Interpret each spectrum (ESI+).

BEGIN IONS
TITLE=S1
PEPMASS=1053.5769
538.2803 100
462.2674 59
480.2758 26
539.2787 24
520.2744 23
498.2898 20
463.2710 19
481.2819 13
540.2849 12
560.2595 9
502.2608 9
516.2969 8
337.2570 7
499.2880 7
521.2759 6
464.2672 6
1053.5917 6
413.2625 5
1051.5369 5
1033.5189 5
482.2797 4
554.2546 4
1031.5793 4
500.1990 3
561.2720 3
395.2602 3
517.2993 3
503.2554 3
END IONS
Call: The ion is C52H90N2NaO14S2+. Much of the strong signal is not assigned to this ion. Retention time: 4.2 min.

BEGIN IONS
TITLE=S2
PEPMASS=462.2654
126.0228 100 C2H8NO3S+
227.1441 86 C16H19O+
337.2513 86 C24H33O+
209.1306 71 C16H17+
208.0643 69 C7H14NO4S+
462.2647 67 C26H40NO4S+ (precursor)
319.2389 63 C24H31+
199.1476 60 C15H19+
227.1786 52 C17H23+
213.1636 52 C16H21+
225.1648 38 C17H21+
185.1343 32 C11H21S+
183.1174 32 C14H15+
211.1501 30 C13H23S+
159.1169 30 C12H15+
145.0997 30 C11H13+
241.1959 29 C18H25+
171.1161 28 C13H15+
157.1023 26
147.1188 24 C8H19S+
338.2536 24
295.2381 21
320.2458 19
201.1662 19 C12H25S+
229.1593 19 C16H21O+
197.1330 18 C15H17+
241.1584 18 C17H21O+
161.1316 17 C12H17+
END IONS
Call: Ion formula probably C26H40NO4S+. Estimated probability 0.64. Retention time: 4.1 min.

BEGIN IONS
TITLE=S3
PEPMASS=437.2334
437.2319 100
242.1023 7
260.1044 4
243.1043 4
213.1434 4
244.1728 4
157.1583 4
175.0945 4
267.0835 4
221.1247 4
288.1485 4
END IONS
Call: Ion formula probably C18H38NaO10+. This ion alone may not settle the call. Retention time: 2.9 min.

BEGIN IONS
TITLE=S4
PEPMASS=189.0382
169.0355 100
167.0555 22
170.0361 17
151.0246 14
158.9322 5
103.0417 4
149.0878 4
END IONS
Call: Ion formula probably C5H10NaO6+. This ion alone may not settle the call. Much of the strong signal is not assigned to this ion. Retention time: 3.1 min.

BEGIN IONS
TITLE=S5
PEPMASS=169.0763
169.0770 100 C11H9N2+ (precursor)
115.0538 29 C9H7+
142.0657 10 C10H8N+
134.0556 4
140.0513 4
161.0446 4
END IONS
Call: Tentatively Norharman, c1ccc2c(c1)[nH]c1cnccc12 (C11H8N2, [M+H]+). Estimated probability 0.52. Retention time: 2.6 min.
Possible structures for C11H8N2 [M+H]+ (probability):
- Norharman, c1ccc2c(c1)[nH]c1cnccc12, p=52%
- 5-Carboline, c1ccc2c(c1)[nH]c1ccncc12, p=4%
- other, p=44%

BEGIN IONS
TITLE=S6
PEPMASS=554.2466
554.2463 100 C29H36N3O8+ (precursor)
536.2351 13 C29H34N3O7+
518.2213 5
537.2513 4
537.2245 3 C29H33N2O8+
519.2311 3
484.2484 3
184.0715 2 C7H10N3O3+
538.2490 2
500.2135 2
147.9969 2
536.1648 2
411.2237 2
378.3608 2
534.2127 1
539.2352 1
337.2529 1 C24H33O+
359.2276 1
271.0228 1
429.2351 1 C24H33N2O5+
501.2340 1
137.0554 1 C3H9N2O4+
231.1760 1
208.0470 1
463.2538 1
136.1219 1
295.2109 1
END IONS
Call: Ion formula probably C29H36N3O8+. This scan alone may not settle the call. Estimated probability 0.75. Retention time: 4.3 min.

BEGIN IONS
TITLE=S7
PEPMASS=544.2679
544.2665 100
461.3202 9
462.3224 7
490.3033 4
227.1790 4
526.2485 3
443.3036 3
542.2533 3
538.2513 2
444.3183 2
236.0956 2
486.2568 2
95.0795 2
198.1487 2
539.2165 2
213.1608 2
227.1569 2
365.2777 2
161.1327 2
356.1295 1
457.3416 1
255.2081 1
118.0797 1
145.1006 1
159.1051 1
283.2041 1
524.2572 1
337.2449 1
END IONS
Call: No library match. No confident formula. By mass alone: 161.1327 C12H17+, 145.1006 C11H13+. Retention time: 4.7 min.

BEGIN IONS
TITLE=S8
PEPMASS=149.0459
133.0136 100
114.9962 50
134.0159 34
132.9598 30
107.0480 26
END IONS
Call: Ion formula probably C6H13S2+. This scan alone may not settle the call. Much of the strong signal is not assigned to this ion. Retention time: 3.1 min.

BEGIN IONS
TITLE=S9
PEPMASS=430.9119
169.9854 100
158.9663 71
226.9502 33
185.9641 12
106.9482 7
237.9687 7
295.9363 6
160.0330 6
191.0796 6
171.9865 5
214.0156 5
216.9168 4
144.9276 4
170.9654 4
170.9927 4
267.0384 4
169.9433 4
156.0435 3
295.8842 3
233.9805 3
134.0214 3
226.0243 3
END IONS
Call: Likely inorganic or metal-containing ion. This scan alone may not settle the call. Estimated probability 0.78. Retention time: 0.2 min.

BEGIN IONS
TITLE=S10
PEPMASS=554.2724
148.0045 100 C2H7NNaO3S+
536.2625 39 C26H43NNaO7S+
429.2564 37
411.2521 24
518.2551 16
554.2748 15 C26H45NNaO8S+ (precursor)
537.2740 12
516.2450 12
519.2708 11
409.2387 10
412.2496 8
427.2477 7
519.2373 7
150.0008 6
430.2744 6
536.1925 6
394.2532 5
430.2228 5
148.9999 5
482.2257 5
428.2587 5
534.2507 5
533.2249 5
225.2158 5
500.2200 5
459.2918 5
500.2605 4
538.2667 4
END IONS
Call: Ion formula probably C26H45NNaO8S+. Likely class: Steroids and steroid derivatives. Estimated probability 0.80. Retention time: 3.9 min.

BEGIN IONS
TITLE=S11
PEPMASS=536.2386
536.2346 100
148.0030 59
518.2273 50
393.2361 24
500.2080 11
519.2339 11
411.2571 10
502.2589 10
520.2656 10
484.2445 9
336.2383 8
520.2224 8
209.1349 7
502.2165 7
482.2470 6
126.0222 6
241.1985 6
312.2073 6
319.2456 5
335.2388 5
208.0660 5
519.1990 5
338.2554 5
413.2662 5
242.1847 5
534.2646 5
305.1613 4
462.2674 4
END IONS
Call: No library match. Tentative formulas, best first: C27H33F3N3O5+ 0.16. Neutral losses: H2O to 518.2273. Retention time: 3.9 min.

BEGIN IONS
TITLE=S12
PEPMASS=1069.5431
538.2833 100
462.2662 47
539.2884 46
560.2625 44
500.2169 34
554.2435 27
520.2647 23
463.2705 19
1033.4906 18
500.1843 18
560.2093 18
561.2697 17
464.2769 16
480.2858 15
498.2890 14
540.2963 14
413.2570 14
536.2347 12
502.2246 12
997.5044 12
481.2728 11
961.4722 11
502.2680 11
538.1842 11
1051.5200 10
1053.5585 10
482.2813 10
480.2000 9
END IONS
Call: Ion formula probably C52H90KN2O14S2+. This ion alone may not settle the call. Much of the strong signal is not assigned to this ion. Retention time: 4.4 min.

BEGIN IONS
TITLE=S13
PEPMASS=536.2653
148.0057 100 C4H6NO3S+
337.2512 42
462.2635 40 C24H41NNaO4S+
484.2467 38
395.2553 37
413.2655 35
502.2554 26
463.2699 25
411.2511 16
500.2168 16
227.1449 16
319.2413 15
208.0673 13
520.2642 13
377.2436 12
338.2543 11
209.1320 10
213.1629 10 C16H21+
126.0236 10
464.2636 10
199.1460 10
485.2501 8
359.2343 8
414.2693 8
518.2227 7
396.2585 7
503.2664 6
241.1936 5
END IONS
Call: [M+Na]+ of C26H43NO7S; a weak lead is CC(CCC(=O)NCCS(=O)(=O)O)C1CCC2C3C(O)CC4CC(O)CCC4(C)C3CC(=O)C12C or something close to it. Estimated probability 0.58. Retention time: 4.0 min.

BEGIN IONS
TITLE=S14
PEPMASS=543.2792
331.2251 100 C21H31O3+
271.2063 73 C19H27O+
313.2142 42 C21H29O2+
295.2040 33 C21H27O+
141.0187 32 C6H5O4+
283.2041 25 C20H27O+
332.2251 21
269.1902 18 C19H25O+
253.1953 17 C19H25+
149.1337 17
272.2047 16
314.2181 15
175.1111 13 C12H15O+
349.2337 12
287.1990 11 C19H27O2+
301.2219 9
237.1485 9 C14H21O3+
265.2015 9 C13H29O5+
161.0951 9 C11H13O+
189.1244 8
231.1306 8
254.1966 7
201.1222 7
147.1192 7
255.1790 7
197.1365 7
277.2047 7
299.2028 6
END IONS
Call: [M+H]+ of C27H42O11; a weak lead is Cortolone-3-glucuronide, CC12CC(OC3OC(C(=O)O)C(O)C(O)C3O)CCC1CCC1C2C(=O)CC2(C)C1CCC2(O)C(O)CO or something close to it. Likely class: Steroids and steroid derivatives. Estimated probability 0.51. Retention time: 3.8 min.
Possible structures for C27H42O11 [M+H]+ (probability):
- CC12CCC(OC3OC(C(=O)O)C(O)C(O)C3O)CC1CCC1C2C(=O)CC2(C)C1CCC2(O)C(O)CO, p=23%
- Cortolone-3-glucuronide, CC12CC(OC3OC(C(=O)O)C(O)C(O)C3O)CCC1CCC1C2C(=O)CC2(C)C1CCC2(O)C(O)CO, p=13%
- CC12CCC(O)CC1CCC1C2C(O)CC2(C)C1CCC2(O)C(=O)COC1OC(C(=O)O)C(O)C(O)C1O, p=5%
- other, p=59%

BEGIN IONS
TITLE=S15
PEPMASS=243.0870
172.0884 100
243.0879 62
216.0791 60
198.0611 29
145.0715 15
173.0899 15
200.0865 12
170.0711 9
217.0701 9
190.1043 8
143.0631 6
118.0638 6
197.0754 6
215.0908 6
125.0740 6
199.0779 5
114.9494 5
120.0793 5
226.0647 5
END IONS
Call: The ion is C12H11N4O2+. This scan alone may not settle the call. Retention time: 3.4 min.

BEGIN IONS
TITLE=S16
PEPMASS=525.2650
331.2264 100 C21H31O3+
271.2063 68 C19H27O+
313.2173 31 C21H29O2+
332.2280 26
253.1926 22 C19H25+
295.2034 22 C21H27O+
283.2076 20
161.0994 15
272.2091 11
349.2267 11
203.1080 9 C13H15O2+
175.1138 8
173.1038 7
301.2119 7
254.1934 7
163.1157 6
231.1389 6 C15H19O2+
255.1729 5 C18H23O+
296.2143 5
159.1065 5
314.2131 5
255.1990 4
162.1063 4
331.1463 4
232.1456 4
187.1141 4
277.1943 4
239.1400 4
END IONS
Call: Ion formula probably C27H41O10+. Estimated probability 0.52. Retention time: 3.7 min.

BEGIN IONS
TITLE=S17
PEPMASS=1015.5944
464.2799 100
462.2643 77
480.2765 30
465.2866 29 C26H41O7+
463.2713 24 C26H39O7+
498.2860 20
337.2525 14 C24H33O+
522.2806 14
482.2915 13
481.2864 13
466.2874 10
483.2981 10
464.1942 8
465.2364 7
499.2979 6
516.2969 6
499.2781 6
523.2885 5
504.2784 5
319.2422 5 C24H31+
505.2756 5
338.2607 4
486.2667 4
500.2806 4
339.2676 4
544.2545 3
522.2376 3
417.3491 3
END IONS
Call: Likely formula C27H44O8 ([2M+Na]+, ion C54H88NaO16+). This ion alone may not settle the call. Estimated probability 0.73. Retention time: 4.7 min.

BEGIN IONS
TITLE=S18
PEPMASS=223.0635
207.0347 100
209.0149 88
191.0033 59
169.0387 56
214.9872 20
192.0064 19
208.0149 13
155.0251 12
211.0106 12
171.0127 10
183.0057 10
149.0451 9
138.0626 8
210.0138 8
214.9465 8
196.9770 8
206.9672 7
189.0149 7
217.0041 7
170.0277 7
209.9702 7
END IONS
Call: Likely metal adduct ion. Estimated probability 0.67. Retention time: 4.7 min.

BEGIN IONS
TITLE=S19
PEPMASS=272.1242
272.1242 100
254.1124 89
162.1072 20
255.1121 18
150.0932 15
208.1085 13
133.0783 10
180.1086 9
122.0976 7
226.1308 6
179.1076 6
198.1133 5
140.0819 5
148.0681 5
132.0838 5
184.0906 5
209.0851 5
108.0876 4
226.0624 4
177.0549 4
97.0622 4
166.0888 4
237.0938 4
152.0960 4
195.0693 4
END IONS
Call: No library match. Tentative formulas, best first: C11H18N3O5+ 0.18. Neutral losses: H2O to 254.1124, CH2O2 + H2O to 208.1085. Retention time: 0.4 min.

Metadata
Source given for the study: animalia
Acquired on: maXis
Preparation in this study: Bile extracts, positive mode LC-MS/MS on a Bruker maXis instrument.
Material: bile
Method: positive mode LC-MS/MS, maXis
Project: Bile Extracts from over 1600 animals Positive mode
